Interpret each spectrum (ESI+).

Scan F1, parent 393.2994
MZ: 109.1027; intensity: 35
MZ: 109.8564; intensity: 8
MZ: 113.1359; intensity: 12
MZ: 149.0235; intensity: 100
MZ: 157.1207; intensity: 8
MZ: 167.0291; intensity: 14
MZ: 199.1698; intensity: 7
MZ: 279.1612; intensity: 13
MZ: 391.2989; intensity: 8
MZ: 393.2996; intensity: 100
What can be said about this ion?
Ion formula probably C24H41O4+. This scan alone may not settle the call. (p = 0.72). It comes off at 8.3 min.
Chance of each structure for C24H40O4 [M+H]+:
- 12,12-diethoxydodec-1-enoxymethoxymethylbenzene, CCOC(CCCCCCCCCC=COCOCc1ccccc1)OCC: 0.09
- CC1CCC(C(C)C)C(OC(=O)C=CC(=O)OC2CC(C)CCC2C(C)C)C1: 0.05
- something else: 0.86
Assigned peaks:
- m/z 393.2996 C24H41O4+ precursor
- m/z 199.1698 C12H23O2+
- m/z 149.0235 C8H5O3+

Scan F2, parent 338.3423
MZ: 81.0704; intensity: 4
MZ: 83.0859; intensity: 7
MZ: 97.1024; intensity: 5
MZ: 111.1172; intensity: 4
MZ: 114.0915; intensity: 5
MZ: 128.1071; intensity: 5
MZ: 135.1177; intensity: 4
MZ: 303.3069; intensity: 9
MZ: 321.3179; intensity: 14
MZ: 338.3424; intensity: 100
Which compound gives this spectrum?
Composition C22H44NO+; not identified further. This scan alone may not settle the call. It comes off at 8.3 min.

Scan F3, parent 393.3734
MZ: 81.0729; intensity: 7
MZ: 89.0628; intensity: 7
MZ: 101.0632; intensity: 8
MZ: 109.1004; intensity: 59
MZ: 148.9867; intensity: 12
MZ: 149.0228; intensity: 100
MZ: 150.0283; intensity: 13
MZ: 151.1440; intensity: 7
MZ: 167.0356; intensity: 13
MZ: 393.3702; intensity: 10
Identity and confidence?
Ion formula probably C26H49O2+. This scan alone may not settle the call. Some main peaks are unassigned, so the spectrum may be mixed. It comes off at 8.3 min.

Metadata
Organism or sample type: Homo sapiens
MS platform: maXis
Study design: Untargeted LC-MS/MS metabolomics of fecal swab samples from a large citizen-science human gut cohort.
Material: feces
Extract: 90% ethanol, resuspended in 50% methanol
Clinical group: healthy
Project: AmericanGut3K dataset
Tags: Fecal
